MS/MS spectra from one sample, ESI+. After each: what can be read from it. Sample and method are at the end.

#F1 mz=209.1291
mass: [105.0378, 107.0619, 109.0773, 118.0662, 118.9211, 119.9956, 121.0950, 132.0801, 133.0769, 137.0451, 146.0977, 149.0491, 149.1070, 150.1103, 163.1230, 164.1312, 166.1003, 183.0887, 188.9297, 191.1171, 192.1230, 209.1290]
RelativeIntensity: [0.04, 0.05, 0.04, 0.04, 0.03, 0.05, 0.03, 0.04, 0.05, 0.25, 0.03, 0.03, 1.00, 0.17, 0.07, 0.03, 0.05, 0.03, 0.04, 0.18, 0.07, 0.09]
ann: [null, null, null, null, null, null, null, "C9H10N+ (loss of C2H7NO2)", "C8H9N2+ (loss of C3H8O2)", null, null, null, "C9H13N2+ (loss of C2H4O2)", null, "C10H15N2+ (loss of CH2O2)", null, null, null, null, "C11H15N2O+ (loss of H2O)", null, "precursor"]
Identity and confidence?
Best ion formula, uncertain: C11H17N2O2+. (p = 0.76). RT 35 s.

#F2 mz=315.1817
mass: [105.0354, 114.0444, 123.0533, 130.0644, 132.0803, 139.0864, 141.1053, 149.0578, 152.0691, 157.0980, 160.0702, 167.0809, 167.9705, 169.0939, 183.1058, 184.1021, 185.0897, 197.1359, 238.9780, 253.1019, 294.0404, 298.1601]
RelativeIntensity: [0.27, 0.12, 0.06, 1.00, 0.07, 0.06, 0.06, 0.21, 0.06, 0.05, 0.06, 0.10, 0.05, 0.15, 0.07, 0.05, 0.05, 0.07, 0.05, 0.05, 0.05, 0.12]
ann: [null, null, null, "C9H8N+ (loss of C8H15N3O2)", "C9H10N+ (loss of C8H13N3O2)", "C7H11N2O+ (loss of C10H12N2O)", null, "C7H7N3O+•", null, "C7H13N2O2+ (loss of C10H10N2)", null, "C8H11N2O2+ (loss of C9H12N2)", null, null, null, null, null, null, null, null, null, null]
What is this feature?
Likely formula C17H22N4O2 ([M+H]+, ion C17H23N4O2+). A better scan would help confirm this. (p = 0.85). RT 43 s.

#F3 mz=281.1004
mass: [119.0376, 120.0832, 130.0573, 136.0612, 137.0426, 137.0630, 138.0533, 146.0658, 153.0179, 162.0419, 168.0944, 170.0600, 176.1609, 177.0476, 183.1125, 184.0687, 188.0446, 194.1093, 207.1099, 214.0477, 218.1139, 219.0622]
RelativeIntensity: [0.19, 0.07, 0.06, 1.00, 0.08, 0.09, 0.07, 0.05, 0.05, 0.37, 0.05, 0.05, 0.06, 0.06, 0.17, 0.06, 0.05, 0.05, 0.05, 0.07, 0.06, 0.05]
ann: ["C7H5NO+•", null, null, null, null, null, null, null, null, "C6H4N5O+ (loss of C4H9NO3)", null, null, null, null, "C7H13N5O+•", null, "C9H6N3O2+ (loss of CH7N3O2)", null, null, null, null, "C8H7N6O2+ (loss of C2H6O2)"]
What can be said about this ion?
Likely formula C10H12N6O4 ([M+H]+, ion C10H13N6O4+). A better scan would help confirm this. (p = 0.86). RT 56 s.
Candidates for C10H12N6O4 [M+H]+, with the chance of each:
  3-hydroxy-2-(7H-purin-6-ylcarbamoylamino)butanoic acid, CC(O)C(NC(=O)Nc1ncnc2nc[nH]c12)C(=O)O: 19%
  5-(6-aminopurin-9-yl)-3,4-dihydroxyoxolane-2-carboxamide, NC(=O)C1OC(n2cnc3c(N)ncnc32)C(O)C1O: 5%
  none of these: 76%

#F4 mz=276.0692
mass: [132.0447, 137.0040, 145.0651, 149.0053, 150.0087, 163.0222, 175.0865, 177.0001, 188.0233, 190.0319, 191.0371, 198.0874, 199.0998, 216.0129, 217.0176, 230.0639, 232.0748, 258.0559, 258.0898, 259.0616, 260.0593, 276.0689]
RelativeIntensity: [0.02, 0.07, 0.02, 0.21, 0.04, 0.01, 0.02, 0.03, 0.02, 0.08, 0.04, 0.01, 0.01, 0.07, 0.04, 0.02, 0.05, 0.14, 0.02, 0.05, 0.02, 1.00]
ann: ["C8H6NO+ (loss of C6H8O2S)", null, "C10H9O+ (loss of C4H5NO2S)", "C8H5OS+ (loss of C6H9NO2)", null, "C9H7OS+ (loss of C5H7NO2)", null, "C9H5O2S+ (loss of C5H9NO)", null, "C10H8NOS+ (loss of C4H6O2)", null, null, null, "C11H6NO2S+ (loss of C3H8O)", "C11H7NO2S+•", "C13H12NOS+ (loss of CH2O2)", null, null, null, null, null, "precursor"]
Which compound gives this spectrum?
Likely formula C14H13NO3S ([M+H]+, ion C14H14NO3S+). (p = 0.78). RT 61 s.

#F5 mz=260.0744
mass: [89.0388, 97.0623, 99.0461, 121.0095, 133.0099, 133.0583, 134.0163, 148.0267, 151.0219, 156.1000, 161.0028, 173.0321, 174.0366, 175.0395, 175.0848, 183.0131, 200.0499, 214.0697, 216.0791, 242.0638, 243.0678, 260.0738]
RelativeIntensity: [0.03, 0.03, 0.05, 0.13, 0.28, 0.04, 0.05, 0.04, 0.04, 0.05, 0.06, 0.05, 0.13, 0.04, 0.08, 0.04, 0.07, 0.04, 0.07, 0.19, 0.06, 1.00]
ann: ["C7H5+ (loss of C7H9NO2S)", null, null, "C7H5S+ (loss of C7H9NO2)", "C8H5S+ (loss of C6H9NO2)", null, null, null, "C8H7OS+ (loss of C6H7NO)", null, null, null, "C10H8NS+ (loss of C4H6O2)", null, null, null, null, "C13H12NS+ (loss of CH2O2)", null, "C14H12NOS+ (loss of H2O)", null, "precursor"]
Identity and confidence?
Best ion formula, uncertain: C14H14NO2S+. (p = 0.54). RT 100 s.
Candidates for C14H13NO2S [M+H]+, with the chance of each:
  CC1(c2nc(-c3ccccc3)c(C(=O)O)s2)CC1: 5%
  CC1CC1c1nc(-c2ccccc2)c(C(=O)O)s1: 5%
  3-(1,3-benzothiazol-2-yl)-4,5,5-trimethylfuran-2-one, CC1=C(c2nc3ccccc3s2)C(=O)OC1(C)C: 4%
  O=C(O)c1sc(CC2CC2)nc1-c1ccccc1: 4%
  none of these: 82%

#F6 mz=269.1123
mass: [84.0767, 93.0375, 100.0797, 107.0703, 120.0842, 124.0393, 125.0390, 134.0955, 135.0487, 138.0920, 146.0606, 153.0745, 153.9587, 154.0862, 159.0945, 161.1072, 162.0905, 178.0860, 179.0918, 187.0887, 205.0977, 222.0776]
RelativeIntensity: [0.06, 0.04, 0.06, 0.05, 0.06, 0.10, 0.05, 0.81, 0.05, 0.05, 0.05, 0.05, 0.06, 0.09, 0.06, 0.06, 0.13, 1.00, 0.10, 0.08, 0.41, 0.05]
ann: [null, null, null, "C4H11O3+ (loss of C8H6N2O2)", null, "C6H6NO2+ (loss of C6H11NO3)", null, "C9H12N+ (loss of C3H5NO5)", null, "C8H12NO+ (loss of C4H5NO4)", "C9H8NO+ (loss of C3H9NO4)", "C5H13O5+ (loss of C7H4N2)", null, "C8H12NO2+ (loss of C4H5NO3)", null, "C10H13N2+ (loss of C2H4O5)", "C10H12NO+ (loss of C2H5NO4)", "C10H12NO2+ (loss of C2H5NO3)", null, null, "C11H13N2O2+ (loss of CH2O2 + H2O)", "C11H12NO4+ (loss of CH5NO)"]
Best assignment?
Likely formula C12H16N2O5 ([M+H]+, ion C12H17N2O5+). (p = 0.89). RT 103 s.
Candidates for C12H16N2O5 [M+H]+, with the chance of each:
  NC(CCCCn1c(C=O)ccc1C(=O)O)C(=O)O (in silico): 19%
  none of these: 81%

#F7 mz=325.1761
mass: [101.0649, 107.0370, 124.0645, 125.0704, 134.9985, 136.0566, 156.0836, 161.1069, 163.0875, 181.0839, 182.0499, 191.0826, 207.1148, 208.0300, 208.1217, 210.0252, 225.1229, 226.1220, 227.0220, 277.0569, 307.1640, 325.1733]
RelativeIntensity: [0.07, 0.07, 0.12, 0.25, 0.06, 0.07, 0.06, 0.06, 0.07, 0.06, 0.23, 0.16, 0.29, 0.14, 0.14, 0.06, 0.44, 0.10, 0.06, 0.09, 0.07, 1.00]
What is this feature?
Best ion formula, uncertain: C16H25N2O5+. A better scan would help confirm this. RT 162 s.

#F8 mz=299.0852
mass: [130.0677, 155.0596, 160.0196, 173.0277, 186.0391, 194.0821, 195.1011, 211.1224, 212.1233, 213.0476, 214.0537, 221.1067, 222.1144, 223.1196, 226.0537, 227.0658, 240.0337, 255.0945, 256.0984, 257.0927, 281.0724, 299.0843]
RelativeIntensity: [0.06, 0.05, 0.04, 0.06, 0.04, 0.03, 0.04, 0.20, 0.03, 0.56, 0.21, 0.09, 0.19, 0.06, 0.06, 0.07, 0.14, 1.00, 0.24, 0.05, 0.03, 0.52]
ann: [null, "C10H7N2+ (loss of C6H8O2S)", null, null, null, null, null, "C14H15N2+ (loss of C2O2S)", null, "C12H9N2S+ (loss of C4H6O2)", null, "C15H13N2+ (loss of CH2O2S)", "C15H14N2+•", null, null, null, "C13H8N2OS+•", "C15H15N2S+ (loss of CO2)", null, null, null, "precursor"]
Annotation?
Best ion formula, uncertain: C16H15N2O2S+. (p = 0.72). RT 183 s.

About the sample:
Sample origin: Mus musculus
MS platform: impact
Method: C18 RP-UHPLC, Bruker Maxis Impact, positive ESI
Material: caecum tissue
Health: healthy
Extract: methanol-water (1:1)
Data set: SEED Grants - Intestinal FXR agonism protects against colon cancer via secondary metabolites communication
